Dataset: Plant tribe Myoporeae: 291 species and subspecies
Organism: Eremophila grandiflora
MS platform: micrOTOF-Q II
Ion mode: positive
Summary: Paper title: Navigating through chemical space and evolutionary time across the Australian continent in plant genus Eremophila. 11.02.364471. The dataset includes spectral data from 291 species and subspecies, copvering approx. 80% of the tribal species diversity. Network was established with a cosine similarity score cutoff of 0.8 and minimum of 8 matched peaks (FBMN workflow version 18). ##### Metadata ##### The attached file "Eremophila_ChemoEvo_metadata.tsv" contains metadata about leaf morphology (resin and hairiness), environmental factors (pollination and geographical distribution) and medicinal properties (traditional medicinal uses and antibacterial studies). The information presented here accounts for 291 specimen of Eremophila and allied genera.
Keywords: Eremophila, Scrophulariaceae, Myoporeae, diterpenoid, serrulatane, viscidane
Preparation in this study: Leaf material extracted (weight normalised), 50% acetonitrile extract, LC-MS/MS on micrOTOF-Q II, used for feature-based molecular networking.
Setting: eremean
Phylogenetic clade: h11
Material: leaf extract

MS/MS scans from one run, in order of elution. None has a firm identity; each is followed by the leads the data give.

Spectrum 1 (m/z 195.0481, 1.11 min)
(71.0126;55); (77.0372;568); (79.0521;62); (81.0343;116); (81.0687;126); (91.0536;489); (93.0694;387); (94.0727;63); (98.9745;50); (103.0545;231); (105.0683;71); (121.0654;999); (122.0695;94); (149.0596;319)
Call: Fragments: 121.0654 C8H9O+, 91.0536 C7H7+, 77.0372 C6H5+. Best ion formula, uncertain: C10H11O2S+.

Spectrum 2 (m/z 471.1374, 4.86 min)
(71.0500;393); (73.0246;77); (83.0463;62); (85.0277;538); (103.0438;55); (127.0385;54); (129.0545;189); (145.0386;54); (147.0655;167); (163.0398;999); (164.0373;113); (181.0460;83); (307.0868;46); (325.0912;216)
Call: Likely metal adduct ion.

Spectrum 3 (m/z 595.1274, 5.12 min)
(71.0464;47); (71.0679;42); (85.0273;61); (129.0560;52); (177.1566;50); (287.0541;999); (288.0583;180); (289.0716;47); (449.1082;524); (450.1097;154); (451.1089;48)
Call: Best ion formula, uncertain: C26H27O16+.

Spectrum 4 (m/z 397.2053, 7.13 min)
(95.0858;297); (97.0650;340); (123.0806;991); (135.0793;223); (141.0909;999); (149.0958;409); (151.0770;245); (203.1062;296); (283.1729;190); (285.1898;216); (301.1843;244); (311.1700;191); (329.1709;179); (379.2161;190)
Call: Best ion formula, uncertain: C18H29N4O6+. The call may need more than this one scan.
Ranked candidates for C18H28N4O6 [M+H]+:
  CCC(C)C(NC(=O)C1CCC(=O)N1)C(=O)NCC(=O)N1CCCC1C(=O)O (in silico): 0.12
  CC(C)CC(NC(=O)C1CCC(=O)N1)C(=O)NCC(=O)N1CCCC1C(=O)O: 0.03
  other: 0.85

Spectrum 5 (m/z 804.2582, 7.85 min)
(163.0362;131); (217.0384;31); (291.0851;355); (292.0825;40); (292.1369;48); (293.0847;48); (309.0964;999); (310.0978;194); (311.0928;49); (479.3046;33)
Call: Best ion formula, uncertain: C34H46NO21+. This scan alone may not settle the call.

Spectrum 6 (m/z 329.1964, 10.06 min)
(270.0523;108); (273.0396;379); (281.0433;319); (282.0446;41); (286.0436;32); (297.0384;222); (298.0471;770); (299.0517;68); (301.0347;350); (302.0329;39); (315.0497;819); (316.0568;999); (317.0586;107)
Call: Likely metal adduct ion.

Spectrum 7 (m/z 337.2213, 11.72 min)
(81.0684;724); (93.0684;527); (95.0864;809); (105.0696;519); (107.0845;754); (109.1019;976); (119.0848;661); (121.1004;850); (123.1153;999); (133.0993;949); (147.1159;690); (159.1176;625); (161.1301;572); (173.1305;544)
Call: Best ion formula, uncertain: C17H29N4O3+. The call may need more than this one scan.

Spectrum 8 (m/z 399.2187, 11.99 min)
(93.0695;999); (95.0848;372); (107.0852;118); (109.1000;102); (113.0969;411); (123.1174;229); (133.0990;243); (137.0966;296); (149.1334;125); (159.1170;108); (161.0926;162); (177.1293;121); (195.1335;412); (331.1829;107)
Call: Best ion formula, uncertain: C24H31O5+.
Ranked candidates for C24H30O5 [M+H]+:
  CC(=CCOc1ccc2ccc(=O)oc2c1)CCC1OC1(C)CCC1OC1(C)C: 0.43
  other: 0.57

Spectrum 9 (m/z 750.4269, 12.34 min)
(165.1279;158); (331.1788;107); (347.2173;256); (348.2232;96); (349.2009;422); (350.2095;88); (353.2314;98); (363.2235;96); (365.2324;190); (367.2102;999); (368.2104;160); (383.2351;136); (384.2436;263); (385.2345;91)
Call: Best ion formula, uncertain: C36H64NO15+.
Ranked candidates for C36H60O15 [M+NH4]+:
  Aldgamycin J, COC1C(OCC2C(C)OC(=O)C=CC(C)C(OC3OC(C)CC(O)(C(C)O)C3O)C(C)CC(C)(O)C(=O)CCC3OC32)OC(C)C(O)C1OC: 0.36
  other: 0.64

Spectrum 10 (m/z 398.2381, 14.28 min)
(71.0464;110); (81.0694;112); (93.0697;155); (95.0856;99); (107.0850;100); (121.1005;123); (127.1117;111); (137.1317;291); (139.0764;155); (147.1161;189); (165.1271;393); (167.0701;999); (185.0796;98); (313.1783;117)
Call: Best ion formula, uncertain: C17H36NO9+. The call may need more than this one scan.

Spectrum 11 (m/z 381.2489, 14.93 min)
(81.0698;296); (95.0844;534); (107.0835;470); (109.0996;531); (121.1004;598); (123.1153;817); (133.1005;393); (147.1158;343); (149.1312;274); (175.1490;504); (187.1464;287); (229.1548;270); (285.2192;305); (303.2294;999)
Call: Best ion formula, uncertain: C18H37O8+. The call may need more than this one scan.
Ranked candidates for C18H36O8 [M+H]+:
  CC(O)COC(C)COC(C)COC(C)COC(C)COC(C)C(=O)O (in silico): 0.10
  other: 0.90

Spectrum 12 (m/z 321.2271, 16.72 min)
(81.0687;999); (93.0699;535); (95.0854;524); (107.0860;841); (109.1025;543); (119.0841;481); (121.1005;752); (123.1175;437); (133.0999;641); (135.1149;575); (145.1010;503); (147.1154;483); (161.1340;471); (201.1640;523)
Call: Likely formula C16H32O6 ([M+H]+, ion C16H33O6+). This scan alone may not settle the call.

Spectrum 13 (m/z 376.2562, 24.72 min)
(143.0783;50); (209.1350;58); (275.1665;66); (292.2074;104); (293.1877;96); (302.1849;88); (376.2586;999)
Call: Best ion formula, uncertain: C21H34N3O3+. This scan alone may not settle the call.

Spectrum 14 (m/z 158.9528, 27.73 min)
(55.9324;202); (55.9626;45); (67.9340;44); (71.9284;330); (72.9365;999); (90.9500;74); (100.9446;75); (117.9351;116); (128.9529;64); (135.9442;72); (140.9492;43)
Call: Likely inorganic or metal-containing ion.

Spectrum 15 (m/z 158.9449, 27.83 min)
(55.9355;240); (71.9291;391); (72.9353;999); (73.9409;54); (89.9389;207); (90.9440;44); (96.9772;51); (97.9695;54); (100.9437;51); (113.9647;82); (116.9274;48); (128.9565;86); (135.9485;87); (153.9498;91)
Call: Likely inorganic or metal-containing ion.

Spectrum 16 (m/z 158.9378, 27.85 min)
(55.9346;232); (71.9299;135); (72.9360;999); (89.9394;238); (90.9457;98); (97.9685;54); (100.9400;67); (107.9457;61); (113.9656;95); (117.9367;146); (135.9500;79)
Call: Likely inorganic or metal-containing ion.
